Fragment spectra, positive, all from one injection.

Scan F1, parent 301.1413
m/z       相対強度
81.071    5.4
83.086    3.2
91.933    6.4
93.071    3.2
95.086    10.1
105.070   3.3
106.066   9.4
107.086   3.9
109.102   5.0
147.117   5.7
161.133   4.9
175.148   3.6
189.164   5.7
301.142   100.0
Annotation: Best ion formula, uncertain: C16H22NaO4+. Estimated probability 0.76. Retention time: 17.4 min.
Peak assignments: 81.071 C6H9+; 83.086 C6H11+; 93.071 C7H9+; 95.086 C7H11+; 105.070 C8H9+; 107.086 C8H11+; 109.102 C8H13+; 147.117 C11H15+; 161.133 C12H17+; 189.164 C14H21+; 301.142 precursor

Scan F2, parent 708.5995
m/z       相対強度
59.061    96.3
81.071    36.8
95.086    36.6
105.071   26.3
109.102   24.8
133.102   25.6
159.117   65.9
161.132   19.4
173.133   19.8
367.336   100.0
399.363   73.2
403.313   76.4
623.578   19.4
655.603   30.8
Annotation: Best ion formula, uncertain: C44H83ClNO3+. Estimated probability 0.86. Retention time: 17.1 min.
Peak assignments: 81.071 C6H9+; 95.086 C7H11+; 105.071 C8H9+; 109.102 C8H13+; 133.102 C10H13+; 159.117 C12H15+; 161.132 C12H17+; 173.133 C13H17+; 367.336 C27H43+

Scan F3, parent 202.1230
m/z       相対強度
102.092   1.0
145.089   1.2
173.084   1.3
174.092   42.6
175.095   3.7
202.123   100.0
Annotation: [M+H]+ of C13H15NO; best candidate, uncertain: 6-ethoxy-2,4-dimethylquinoline, CCOc1ccc2nc(C)cc(C)c2c1. Estimated probability 0.66. Retention time: 17.5 min.
Possible structures for C13H15NO [M+H]+ (probability): 6-ethoxy-2,4-dimethylquinoline, CCOc1ccc2nc(C)cc(C)c2c1, p=0.66; other, p=0.34
Peak assignments: 174.092 C11H12NO+; 202.123 precursor

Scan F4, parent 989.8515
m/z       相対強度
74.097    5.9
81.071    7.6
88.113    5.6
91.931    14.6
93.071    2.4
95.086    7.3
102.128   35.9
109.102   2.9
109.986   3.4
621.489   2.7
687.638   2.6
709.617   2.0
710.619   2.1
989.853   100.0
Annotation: Composition C63H114NaO6+; not identified further. Retention time: 17.5 min.

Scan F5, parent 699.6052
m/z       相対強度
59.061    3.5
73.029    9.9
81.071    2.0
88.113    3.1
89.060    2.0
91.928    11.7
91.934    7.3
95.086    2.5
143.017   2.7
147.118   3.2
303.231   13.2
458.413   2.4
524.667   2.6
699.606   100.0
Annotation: Tentatively SE 29:1/18:2, CCCCCC=CCC=CCCCCCCCC(=O)OC1CCC2(C)C(=CCC3C2CCC2(C)C(C(C)CCC(CC)C(C)C)CCC32)C1 or a related isomer (C47H80O2, [M+Na]+). Estimated probability 0.68. Retention time: 17.3 min.
Possible structures for C47H80O2 [M+Na]+ (probability): SE 29:1/18:2, CCCCCC=CCC=CCCCCCCCC(=O)OC1CCC2(C)C(=CCC3C2CCC2(C)C(C(C)CCC(CC)C(C)C)CCC32)C1, p=0.39; CCCCCC=CCC=CCCCCCCCC(=O)OC1CCC2(C)C3CCC4(C)C(CCC4C(C)CCC(C)C(C)C)C3=CCC2C1C (in silico), p=0.04; other, p=0.57
Peak assignments: 73.029 C3H5O2+; 81.071 C6H9+; 95.086 C7H11+; 147.118 C11H15+; 303.231 C18H32NaO2+; 699.606 precursor

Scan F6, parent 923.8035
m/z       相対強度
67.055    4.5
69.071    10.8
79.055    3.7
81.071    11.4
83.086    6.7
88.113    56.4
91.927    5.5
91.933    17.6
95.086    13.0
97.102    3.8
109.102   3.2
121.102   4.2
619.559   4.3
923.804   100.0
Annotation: Best ion formula, uncertain: C58H108NaO6+. This scan alone may not settle the call. Retention time: 17.3 min.

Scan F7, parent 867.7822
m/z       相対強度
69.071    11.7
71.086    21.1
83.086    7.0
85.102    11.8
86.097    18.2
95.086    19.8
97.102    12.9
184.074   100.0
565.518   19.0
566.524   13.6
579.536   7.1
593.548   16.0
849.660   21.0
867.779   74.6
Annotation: Small ions: 97.102 C7H13+, 95.086 C7H11+, 86.097 C5H12N+, 85.102 C6H13+, 83.086 C6H11+, 71.086 C5H11+, 69.071 C5H9+. Retention time: 17.3 min.

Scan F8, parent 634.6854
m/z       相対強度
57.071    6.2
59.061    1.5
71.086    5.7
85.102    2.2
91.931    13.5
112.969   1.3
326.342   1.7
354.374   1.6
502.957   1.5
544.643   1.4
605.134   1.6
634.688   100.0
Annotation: Small ions: 85.102 C6H13+, 71.086 C5H11+, 59.061 C2H7N2+, 57.071 C4H9+. Retention time: 17.0 min.

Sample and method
Species: Homo sapiens
Acquired on: Q-Exactive
Preparation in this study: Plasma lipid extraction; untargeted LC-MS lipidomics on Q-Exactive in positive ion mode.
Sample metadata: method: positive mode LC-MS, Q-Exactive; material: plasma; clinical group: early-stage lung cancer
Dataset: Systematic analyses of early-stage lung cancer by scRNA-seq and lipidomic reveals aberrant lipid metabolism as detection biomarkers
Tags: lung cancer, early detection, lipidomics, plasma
